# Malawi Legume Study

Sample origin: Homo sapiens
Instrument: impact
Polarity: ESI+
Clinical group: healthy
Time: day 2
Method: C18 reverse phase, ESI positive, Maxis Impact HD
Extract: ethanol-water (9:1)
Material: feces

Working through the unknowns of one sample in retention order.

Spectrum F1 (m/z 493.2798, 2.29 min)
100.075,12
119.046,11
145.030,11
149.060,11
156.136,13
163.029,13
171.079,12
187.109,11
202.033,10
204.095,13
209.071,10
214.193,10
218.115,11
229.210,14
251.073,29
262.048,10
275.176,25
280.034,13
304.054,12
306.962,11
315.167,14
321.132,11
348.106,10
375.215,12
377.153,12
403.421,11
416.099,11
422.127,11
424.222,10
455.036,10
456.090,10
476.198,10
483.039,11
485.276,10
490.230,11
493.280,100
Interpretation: Tentative composition C28H37N4O4+. A better scan would help confirm this.

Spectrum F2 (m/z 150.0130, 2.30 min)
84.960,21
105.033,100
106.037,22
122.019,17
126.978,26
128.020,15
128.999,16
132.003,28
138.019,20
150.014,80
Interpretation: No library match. No formula scored well. Precursor loses H2O to 132.003, CO to 122.019.

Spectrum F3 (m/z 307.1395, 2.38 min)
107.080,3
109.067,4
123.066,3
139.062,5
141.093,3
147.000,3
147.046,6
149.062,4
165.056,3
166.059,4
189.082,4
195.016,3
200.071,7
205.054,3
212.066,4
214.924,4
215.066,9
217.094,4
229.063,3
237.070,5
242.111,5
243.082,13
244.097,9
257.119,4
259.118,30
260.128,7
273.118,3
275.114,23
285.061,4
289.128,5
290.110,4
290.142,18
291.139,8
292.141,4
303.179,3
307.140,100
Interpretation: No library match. No formula scored well. Precursor loses H2O to 289.128, CH4O to 275.114.

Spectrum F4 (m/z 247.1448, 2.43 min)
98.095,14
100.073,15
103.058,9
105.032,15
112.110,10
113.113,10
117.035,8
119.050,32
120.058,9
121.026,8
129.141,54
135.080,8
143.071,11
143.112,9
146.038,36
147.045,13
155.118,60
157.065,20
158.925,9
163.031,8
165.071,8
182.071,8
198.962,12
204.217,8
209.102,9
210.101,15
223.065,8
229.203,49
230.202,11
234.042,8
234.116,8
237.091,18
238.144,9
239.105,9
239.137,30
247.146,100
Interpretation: Tentative composition C14H19N2O2+. A better scan would help confirm this. Some main peaks are unassigned, so the spectrum may be mixed.

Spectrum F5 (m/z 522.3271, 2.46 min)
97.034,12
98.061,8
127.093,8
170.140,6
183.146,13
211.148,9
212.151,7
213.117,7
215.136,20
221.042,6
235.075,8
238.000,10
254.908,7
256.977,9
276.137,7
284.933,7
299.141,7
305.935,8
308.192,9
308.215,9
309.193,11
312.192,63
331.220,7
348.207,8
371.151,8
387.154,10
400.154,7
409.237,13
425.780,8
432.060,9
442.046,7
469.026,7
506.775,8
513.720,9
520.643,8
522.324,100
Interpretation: The ion is C26H44N5O6+. A better scan would help confirm this.

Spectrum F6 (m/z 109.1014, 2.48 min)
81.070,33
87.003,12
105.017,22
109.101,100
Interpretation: Tentative composition C8H13+. A better scan would help confirm this.

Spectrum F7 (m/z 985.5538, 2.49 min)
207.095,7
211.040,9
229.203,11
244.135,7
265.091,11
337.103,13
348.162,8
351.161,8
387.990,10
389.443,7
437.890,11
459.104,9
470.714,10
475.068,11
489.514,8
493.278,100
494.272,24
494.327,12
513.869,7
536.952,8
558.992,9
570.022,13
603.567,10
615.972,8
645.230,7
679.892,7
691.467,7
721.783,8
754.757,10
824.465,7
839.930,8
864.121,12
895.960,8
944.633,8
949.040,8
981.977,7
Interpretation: Tentative composition C56H73N8O8+. Another ion of the same compound would help confirm this. (p = 0.70).
Assigned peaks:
  211.040 C13H7O3+
  229.203 C11H25N4O+
  645.230 C37H33N4O7+

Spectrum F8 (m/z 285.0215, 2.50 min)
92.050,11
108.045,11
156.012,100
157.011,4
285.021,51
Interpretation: [M+H]+ of C10H9ClN4O2S, probably Sulfachloropyridazine, Nc1ccc(S(=O)(=O)Nc2ccc(Cl)nn2)cc1. Class: Benzene and substituted derivatives. (p = 0.87).
Ranked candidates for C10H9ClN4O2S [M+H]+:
  Sulfachloropyridazine, Nc1ccc(S(=O)(=O)Nc2ccc(Cl)nn2)cc1: 0.87
  Sulfaclozine, Nc1ccc(S(=O)(=O)Nc2cncc(Cl)n2)cc1: 0.04
  none of these: 0.09
Assigned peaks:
  92.050 C6H6N+
  108.045 C6H6NO+
  156.012 C6H6NO2S+
  285.021 C10H10ClN4O2S+ (precursor)

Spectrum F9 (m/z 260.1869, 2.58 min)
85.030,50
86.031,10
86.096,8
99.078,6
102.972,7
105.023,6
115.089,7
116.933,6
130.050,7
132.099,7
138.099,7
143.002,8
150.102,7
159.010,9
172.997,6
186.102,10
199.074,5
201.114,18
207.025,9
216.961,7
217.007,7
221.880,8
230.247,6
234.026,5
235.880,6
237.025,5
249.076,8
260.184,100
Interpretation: The ion is C13H26NO4+.

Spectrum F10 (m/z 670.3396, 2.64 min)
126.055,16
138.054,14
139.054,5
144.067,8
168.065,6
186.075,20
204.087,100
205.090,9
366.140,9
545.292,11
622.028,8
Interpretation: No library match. Ranked ion formulas (unconfirmed): C40H48NO8+, score 0.12.

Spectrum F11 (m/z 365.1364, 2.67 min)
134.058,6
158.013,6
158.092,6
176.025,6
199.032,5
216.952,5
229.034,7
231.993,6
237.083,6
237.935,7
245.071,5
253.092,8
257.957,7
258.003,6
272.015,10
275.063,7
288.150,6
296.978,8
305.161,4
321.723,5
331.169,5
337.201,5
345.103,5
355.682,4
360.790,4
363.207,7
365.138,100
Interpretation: Tentative composition C20H22NaO5+. Another ion of the same compound would help confirm this.

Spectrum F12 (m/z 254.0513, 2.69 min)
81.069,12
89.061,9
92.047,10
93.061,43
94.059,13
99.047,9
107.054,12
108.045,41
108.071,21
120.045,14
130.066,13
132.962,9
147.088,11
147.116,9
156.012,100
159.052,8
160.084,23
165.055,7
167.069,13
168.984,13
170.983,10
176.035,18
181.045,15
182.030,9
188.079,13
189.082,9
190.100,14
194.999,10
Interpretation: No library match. No formula scored well. Low-mass fragments fit 108.045 C6H6NO+.

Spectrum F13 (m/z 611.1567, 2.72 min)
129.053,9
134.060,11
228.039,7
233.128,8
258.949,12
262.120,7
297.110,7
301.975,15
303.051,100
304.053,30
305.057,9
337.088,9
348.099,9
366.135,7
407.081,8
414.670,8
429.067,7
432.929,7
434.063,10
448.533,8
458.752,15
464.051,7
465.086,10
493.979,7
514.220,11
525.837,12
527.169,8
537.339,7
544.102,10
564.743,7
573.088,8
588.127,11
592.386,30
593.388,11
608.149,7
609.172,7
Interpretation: The ion is C27H31O16+. A better scan would help confirm this.

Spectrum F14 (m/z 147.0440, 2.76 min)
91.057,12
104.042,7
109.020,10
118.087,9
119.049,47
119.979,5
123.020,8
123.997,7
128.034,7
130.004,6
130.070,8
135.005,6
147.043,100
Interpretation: The ion is C9H7O2+. May be an in-source fragment.

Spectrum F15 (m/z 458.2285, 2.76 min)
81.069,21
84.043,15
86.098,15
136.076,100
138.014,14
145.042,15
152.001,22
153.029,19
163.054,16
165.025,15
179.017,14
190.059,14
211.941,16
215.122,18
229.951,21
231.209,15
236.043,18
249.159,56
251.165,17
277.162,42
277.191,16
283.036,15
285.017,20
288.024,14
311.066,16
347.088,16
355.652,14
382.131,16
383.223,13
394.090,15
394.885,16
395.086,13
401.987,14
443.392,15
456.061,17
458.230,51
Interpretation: Tentative composition C24H32N3O6+. (p = 0.61).
Ranked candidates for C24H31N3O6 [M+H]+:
  Tyr-Leu-Tyr, CC(C)CC(NC(=O)C(N)Cc1ccc(O)cc1)C(=O)NC(Cc1ccc(O)cc1)C(=O)O: 0.14
  Tyr-Tyr-Leu, CC(C)CC(NC(=O)C(Cc1ccc(O)cc1)NC(=O)C(N)Cc1ccc(O)cc1)C(=O)O: 0.07
  Leu-Tyr-Tyr, CC(C)CC(N)C(=O)NC(Cc1ccc(O)cc1)C(=O)NC(Cc1ccc(O)cc1)C(=O)O: 0.06
  Tyr-Tyr-Ile, CCC(C)C(NC(=O)C(Cc1ccc(O)cc1)NC(=O)C(N)Cc1ccc(O)cc1)C(=O)O: 0.05
  Ile-Tyr-Tyr, CCC(C)C(N)C(=O)NC(Cc1ccc(O)cc1)C(=O)NC(Cc1ccc(O)cc1)C(=O)O: 0.03
  none of these: 0.65
Assigned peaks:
  84.043 C4H6NO+
  136.076 C8H10NO+
  153.029 C6H5N2O3+
  163.054 C13H7+
  231.209 C17H27+
  249.159 C14H21N2O2+
  277.191 C16H25N2O2+
  458.230 C24H32N3O6+ (precursor)
